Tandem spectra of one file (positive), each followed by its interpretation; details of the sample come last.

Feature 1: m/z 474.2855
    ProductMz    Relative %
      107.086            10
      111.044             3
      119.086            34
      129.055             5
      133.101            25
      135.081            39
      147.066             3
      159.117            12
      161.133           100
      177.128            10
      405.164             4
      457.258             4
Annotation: C27H40NO6+; most likely C27H36O6 as [M+NH4]+. No structure assigned. Confidence 0.82. It comes off at 305 s.
Peak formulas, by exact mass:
107.086: C8H11+
119.086: C9H11+
129.055: C6H9O3+
133.101: C10H13+
135.081: C9H11O+
159.117: C12H15+
161.133: C12H17+
177.128: C12H17O+

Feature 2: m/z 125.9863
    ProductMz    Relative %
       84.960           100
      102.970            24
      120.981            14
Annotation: Probably not a sample metabolite as such: calcium adduct ion, CaC3H4NO2+. Confidence 0.65. It comes off at 292 s.

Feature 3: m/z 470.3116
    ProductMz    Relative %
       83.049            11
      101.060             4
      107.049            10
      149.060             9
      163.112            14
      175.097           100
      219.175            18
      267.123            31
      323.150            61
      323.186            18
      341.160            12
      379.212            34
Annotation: C25H44NO7+; most likely C25H40O7 as [M+NH4]+. No structure assigned. Confidence 0.84. It comes off at 299 s.
Chance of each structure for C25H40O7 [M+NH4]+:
CCC(=O)OCC(CO)(CO)COC(=O)CCc1cc(C(C)(C)C)c(O)c(C(C)(C)C)c1 (in silico) 0.20
none of these 0.80
Peak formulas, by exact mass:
83.049: C5H7O+
107.049: C7H7O+
149.060: C9H9O2+
163.112: C11H15O+
175.097: C8H15O4+
219.175: C15H23O+
267.123: C14H19O5+
323.186: C18H27O5+
341.160: C17H25O7+

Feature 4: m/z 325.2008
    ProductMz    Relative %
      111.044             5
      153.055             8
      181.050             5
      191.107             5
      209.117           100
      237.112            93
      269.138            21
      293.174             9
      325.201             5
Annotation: C18H29O5+; most likely C18H28O5 as [M+H]+. No structure assigned. Confidence 0.84. It comes off at 292 s.
Peak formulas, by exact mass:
111.044: C6H7O2+
153.055: C8H9O3+
181.050: C9H9O4+
191.107: C12H15O2+
209.117: C12H17O3+
237.112: C13H17O4+
269.138: C14H21O5+
293.174: C17H25O4+
325.201: precursor

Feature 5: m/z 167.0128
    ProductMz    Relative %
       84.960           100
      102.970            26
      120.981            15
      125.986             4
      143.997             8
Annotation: Likely inorganic or metal-containing ion. Confidence 0.80. It comes off at 284 s.

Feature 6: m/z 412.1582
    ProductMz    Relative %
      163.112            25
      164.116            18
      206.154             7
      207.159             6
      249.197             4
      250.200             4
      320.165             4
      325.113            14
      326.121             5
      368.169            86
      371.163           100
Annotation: Probably not a sample metabolite as such: iron adduct ion, FeC16H36O6S+. Confidence 0.70. It comes off at 289 s.

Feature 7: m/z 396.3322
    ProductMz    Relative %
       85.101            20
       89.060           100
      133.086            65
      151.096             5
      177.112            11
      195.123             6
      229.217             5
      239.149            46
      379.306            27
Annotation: Tentatively 2-[2-[2-[2-(2-decoxyethoxy)ethoxy]ethoxy]ethoxy]ethanol, CCCCCCCCCCOCCOCCOCCOCCOCCO or a related isomer (C20H42O6, [M+NH4]+). Confidence 0.51. It comes off at 307 s.
Chance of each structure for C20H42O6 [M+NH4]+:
2-[2-[2-[2-(2-decoxyethoxy)ethoxy]ethoxy]ethoxy]ethanol, CCCCCCCCCCOCCOCCOCCOCCOCCO 0.51
CCCCC(C)CCCCOCCOCCOCCOCCOCCO 0.06
CCCCCCC(C)CCOCCOCCOCCOCCOCCO 0.05
CC(C)CCCCCCCOCCOCCOCCOCCOCCO 0.04
CCCCCC(C)CCCOCCOCCOCCOCCOCCO 0.04
none of these 0.30
Peak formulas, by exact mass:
85.101: C6H13+
89.060: C4H9O2+
133.086: C6H13O3+
151.096: C6H15O4+
177.112: C8H17O4+
195.123: C8H19O5+
239.149: C10H23O6+
379.306: C20H43O6+

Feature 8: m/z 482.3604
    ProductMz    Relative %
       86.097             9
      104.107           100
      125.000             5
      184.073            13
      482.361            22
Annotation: Probably LPC O-16:0, C24H52NO6P, as [M+H]+. Confidence 0.84. It comes off at 309 s.
Peak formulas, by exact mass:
86.097: C5H12N+
104.107: C5H14NO+
125.000: C2H6O4P+
184.073: C5H15NO4P+
482.361: precursor

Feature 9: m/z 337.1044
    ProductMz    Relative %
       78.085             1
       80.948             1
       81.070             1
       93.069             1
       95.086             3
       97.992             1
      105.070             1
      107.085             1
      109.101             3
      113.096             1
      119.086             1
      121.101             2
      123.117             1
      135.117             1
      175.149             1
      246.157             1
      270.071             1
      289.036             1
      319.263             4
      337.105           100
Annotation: C18H18NaO5+; most likely C18H18O5 as [M+Na]+. No structure assigned. Confidence 0.78. It comes off at 283 s.
Peak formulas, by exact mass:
81.070: C6H9+
93.069: C7H9+
95.086: C7H11+
105.070: C8H9+
107.085: C8H11+
109.101: C8H13+
113.096: C7H13O+
119.086: C9H11+
121.101: C9H13+
135.117: C10H15+
337.105: precursor

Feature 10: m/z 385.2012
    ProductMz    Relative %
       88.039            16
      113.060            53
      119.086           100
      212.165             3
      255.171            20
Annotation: Ion formula probably C23H29O5+. Confidence 0.64. It comes off at 287 s.
Chance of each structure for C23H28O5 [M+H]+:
Cc1ccc(C2OC(CO)C3OC(c4ccc(C)c(C)c4)OCC3O2)cc1C 0.13
CCc1ccc(Cc2cc3c(cc2C)COC32OC(C)C(O)C(O)C2O)cc1 0.06
none of these 0.81
Peak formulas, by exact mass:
113.060: C6H9O2+
119.086: C9H11+

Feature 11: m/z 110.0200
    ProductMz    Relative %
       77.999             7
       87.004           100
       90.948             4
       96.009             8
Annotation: Probably not a sample metabolite as such: magnesium adduct ion, MgC2H4N3O+. Confidence 0.92. It comes off at 307 s.

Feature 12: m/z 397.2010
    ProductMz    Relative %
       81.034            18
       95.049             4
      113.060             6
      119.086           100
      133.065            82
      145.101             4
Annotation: The ion is C24H29O5+. A better scan would help confirm this. Confidence 0.92. It comes off at 286 s.
Chance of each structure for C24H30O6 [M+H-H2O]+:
Dimethyldibenzylidene sorbitol, Cc1ccc(C2OC3COC(c4ccc(C)c(C)c4)OC3C(C(O)CO)O2)cc1C 0.17
Cc1ccc(C)c(C2OC3COC(c4cc(C)ccc4C)OC3C(C(O)CO)O2)c1 0.06
none of these 0.77
Peak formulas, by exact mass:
81.034: C5H5O+
113.060: C6H9O2+
119.086: C9H11+
133.065: C9H9O+

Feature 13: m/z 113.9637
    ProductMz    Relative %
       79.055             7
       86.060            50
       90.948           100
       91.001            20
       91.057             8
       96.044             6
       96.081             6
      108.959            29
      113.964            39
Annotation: Unassigned. It comes off at 282 s.

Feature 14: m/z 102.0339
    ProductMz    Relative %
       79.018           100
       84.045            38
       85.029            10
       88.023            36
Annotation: No confident match or formula. It comes off at 298 s.

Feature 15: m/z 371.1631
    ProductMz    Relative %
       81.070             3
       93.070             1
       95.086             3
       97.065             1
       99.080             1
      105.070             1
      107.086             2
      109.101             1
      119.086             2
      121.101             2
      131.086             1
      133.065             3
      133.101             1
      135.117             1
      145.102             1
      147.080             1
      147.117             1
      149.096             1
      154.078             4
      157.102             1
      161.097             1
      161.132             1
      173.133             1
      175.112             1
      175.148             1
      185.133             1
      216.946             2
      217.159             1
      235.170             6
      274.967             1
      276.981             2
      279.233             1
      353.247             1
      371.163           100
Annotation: Likely siloxane background ion. A better scan would help confirm this. Confidence 0.93. It comes off at 301 s.

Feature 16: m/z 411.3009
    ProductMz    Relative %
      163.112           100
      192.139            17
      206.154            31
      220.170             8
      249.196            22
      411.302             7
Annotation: Tentatively Cc1cc(CN2CCCN(Cc3cc(C)cc(C(C)C)c3O)C2)c(O)c(C(C)C)c1 or a related isomer (C26H38N2O2, [M+H]+). Confidence 0.51. It comes off at 299 s.
Chance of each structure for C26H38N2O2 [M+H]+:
Cc1cc(CN2CCCN(Cc3cc(C)cc(C(C)C)c3O)C2)c(O)c(C(C)C)c1 0.34
CC(C)(C)c1ccc(O)c(CN2CCCN(Cc3cc(C(C)(C)C)ccc3O)C2)c1 0.17
Cc1c(C)c(CN2CCCN(Cc3c(C)c(C)c(O)c(C)c3C)C2)c(C)c(C)c1O 0.07
Cc1cc(CN2CCCN(Cc3cc(C)c(O)c(C(C)C)c3)C2)cc(C(C)C)c1O 0.05
none of these 0.37
Peak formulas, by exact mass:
163.112: C11H15O+
192.139: C12H18NO+
206.154: C13H20NO+
220.170: C14H22NO+
249.196: C15H25N2O+
411.302: precursor

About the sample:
Species: Homo sapiens
Instrument: Q Exactive
Extract: methanol-water (1:1)
Method: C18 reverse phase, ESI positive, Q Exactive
Material: tooth powder
Clinical group: no disease reported
Dataset: phase2 1000 teeth
Tags: Teeth, Stains
Repository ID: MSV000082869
